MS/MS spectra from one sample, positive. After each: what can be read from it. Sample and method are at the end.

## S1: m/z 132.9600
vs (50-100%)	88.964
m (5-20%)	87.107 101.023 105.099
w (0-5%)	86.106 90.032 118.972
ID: Likely inorganic or metal-containing ion. A better scan would help confirm this. Estimated probability 0.78. It comes off at 11.4 min.

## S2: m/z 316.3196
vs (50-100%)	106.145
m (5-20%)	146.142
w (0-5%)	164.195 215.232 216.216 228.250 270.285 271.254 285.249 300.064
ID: Ion formula probably C19H42NO2+. A better scan would help confirm this. Some main peaks are unassigned, so the spectrum may be mixed. It comes off at 11.4 min.

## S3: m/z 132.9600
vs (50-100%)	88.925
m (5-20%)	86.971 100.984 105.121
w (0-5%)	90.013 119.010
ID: Likely inorganic or metal-containing ion. A better scan would help confirm this. Estimated probability 0.78. It comes off at 11.4 min.

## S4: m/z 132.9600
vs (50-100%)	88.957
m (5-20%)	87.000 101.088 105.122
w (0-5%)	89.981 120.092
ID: Likely inorganic or metal-containing ion. A better scan would help confirm this. Estimated probability 0.78. It comes off at 11.4 min.

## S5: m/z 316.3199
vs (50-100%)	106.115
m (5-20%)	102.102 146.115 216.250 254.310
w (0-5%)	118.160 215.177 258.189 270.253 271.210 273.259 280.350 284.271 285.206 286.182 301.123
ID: Ion formula probably C19H42NO2+. A better scan would help confirm this. Some main peaks are unassigned, so the spectrum may be mixed. It comes off at 11.4 min.

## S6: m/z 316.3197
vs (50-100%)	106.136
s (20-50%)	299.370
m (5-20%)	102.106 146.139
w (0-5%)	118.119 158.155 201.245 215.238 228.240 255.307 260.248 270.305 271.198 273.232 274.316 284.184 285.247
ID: Ion formula probably C19H42NO2+. A better scan would help confirm this. Some main peaks are unassigned, so the spectrum may be mixed. It comes off at 11.4 min.

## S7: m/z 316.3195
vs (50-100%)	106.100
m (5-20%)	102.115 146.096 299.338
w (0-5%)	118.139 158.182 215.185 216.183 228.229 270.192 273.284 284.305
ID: Ion formula probably C19H42NO2+. A better scan would help confirm this. Some main peaks are unassigned, so the spectrum may be mixed. It comes off at 11.4 min.

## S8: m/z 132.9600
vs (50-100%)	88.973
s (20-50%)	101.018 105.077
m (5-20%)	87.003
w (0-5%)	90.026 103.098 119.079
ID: Likely inorganic or metal-containing ion. A better scan would help confirm this. Estimated probability 0.78. It comes off at 11.3 min.

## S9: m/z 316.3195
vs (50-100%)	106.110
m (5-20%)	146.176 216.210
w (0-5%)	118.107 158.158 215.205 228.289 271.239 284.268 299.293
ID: Ion formula probably C19H42NO2+. A better scan would help confirm this. Some main peaks are unassigned, so the spectrum may be mixed. It comes off at 11.3 min.

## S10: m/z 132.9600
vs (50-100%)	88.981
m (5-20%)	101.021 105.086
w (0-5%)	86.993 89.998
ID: Likely inorganic or metal-containing ion. A better scan would help confirm this. Estimated probability 0.78. It comes off at 11.3 min.

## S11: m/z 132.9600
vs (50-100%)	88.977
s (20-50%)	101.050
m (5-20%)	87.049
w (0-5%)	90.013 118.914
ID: Likely inorganic or metal-containing ion. A better scan would help confirm this. Estimated probability 0.78. It comes off at 11.4 min.

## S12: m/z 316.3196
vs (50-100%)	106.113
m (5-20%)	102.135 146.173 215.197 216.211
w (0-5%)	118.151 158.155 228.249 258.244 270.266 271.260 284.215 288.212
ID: Ion formula probably C19H42NO2+. A better scan would help confirm this. Some main peaks are unassigned, so the spectrum may be mixed. It comes off at 11.3 min.

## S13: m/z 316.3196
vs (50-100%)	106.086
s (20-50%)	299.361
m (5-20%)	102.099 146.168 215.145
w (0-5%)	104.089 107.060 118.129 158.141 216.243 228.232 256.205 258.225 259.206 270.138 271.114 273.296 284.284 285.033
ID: Ion formula probably C19H42NO2+. A better scan would help confirm this. Estimated probability 0.63. It comes off at 11.4 min.
Peak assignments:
228.232 = C14H30NO+

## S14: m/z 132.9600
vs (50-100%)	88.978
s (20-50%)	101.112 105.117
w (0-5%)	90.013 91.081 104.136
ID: Likely inorganic or metal-containing ion. A better scan would help confirm this. Estimated probability 0.78. It comes off at 11.3 min.

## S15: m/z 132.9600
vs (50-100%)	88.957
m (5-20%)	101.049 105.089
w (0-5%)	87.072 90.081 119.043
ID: Likely inorganic or metal-containing ion. A better scan would help confirm this. Estimated probability 0.78. It comes off at 11.4 min.

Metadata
Organism or sample type: Homo sapiens
Mass spectrometer: LTQ Orbitrap Velos (Thermo Scientific)
This injection: material: maternal plasma
Study: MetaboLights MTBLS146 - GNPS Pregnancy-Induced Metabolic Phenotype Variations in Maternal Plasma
